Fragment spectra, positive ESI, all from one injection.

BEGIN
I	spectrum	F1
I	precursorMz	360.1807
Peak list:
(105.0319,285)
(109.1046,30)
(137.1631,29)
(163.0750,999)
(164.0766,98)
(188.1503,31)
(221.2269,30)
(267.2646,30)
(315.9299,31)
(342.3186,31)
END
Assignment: Ion formula C20H26NO5+; adduct and structure open. A better scan would help confirm this. Retention time: 7.8 min.
Peak assignments: 163.0750 C10H11O2+

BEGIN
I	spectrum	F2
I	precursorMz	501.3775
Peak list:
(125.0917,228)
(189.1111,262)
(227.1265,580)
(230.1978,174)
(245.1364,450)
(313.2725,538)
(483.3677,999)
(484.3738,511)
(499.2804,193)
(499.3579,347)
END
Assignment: Ion formula probably C28H53O7+. Another ion of the same compound would help confirm this. Retention time: 7.9 min.

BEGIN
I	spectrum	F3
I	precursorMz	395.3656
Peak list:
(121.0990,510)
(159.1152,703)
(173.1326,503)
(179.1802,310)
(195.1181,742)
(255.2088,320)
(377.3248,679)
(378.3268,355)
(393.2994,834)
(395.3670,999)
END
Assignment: Low-mass fragments fit 173.1326 C13H17+. Retention time: 7.9 min.

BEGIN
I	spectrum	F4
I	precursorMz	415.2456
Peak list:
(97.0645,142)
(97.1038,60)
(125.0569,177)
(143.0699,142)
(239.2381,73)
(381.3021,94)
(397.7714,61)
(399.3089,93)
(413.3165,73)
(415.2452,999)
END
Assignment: Ion formula probably C23H36NaO5+. Retention time: 7.8 min.

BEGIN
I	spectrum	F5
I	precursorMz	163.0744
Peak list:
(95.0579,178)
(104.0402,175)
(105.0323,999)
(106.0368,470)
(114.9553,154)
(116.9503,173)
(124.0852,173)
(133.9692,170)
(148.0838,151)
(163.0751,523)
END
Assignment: Ion formula probably C10H11O2+. A better scan would help confirm this. Some main peaks are unassigned, so the spectrum may be mixed. Retention time: 7.9 min.

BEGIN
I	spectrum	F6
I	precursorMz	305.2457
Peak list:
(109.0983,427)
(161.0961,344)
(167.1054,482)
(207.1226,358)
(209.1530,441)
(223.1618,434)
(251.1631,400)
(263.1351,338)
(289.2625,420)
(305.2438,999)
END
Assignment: Ion formula C18H34NaO2+; adduct and structure open. Another ion of the same compound would help confirm this. Retention time: 7.8 min.

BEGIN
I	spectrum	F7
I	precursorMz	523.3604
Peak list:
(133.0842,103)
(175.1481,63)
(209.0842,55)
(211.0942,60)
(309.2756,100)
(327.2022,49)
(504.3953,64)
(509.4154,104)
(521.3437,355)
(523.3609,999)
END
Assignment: Ion formula C28H52NaO7+; adduct and structure open. Another ion of the same compound would help confirm this. Retention time: 7.9 min.

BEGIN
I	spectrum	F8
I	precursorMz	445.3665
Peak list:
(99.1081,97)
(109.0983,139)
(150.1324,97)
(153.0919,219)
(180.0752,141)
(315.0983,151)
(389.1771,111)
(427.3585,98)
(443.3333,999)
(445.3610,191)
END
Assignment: Ion formula probably C29H49O3+. A better scan would help confirm this. Some main peaks are unassigned, so the spectrum may be mixed. Retention time: 8.0 min.

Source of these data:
Species: Homo sapiens
Instrument: maXis
Preparation in this study: Swab samples analyzed by LC-MS on a C18 column in positive mode, maXis instrument.
This injection: material: skin swab, ear; method: C18 column, positive mode, maXis
Dataset: Surferbiome London
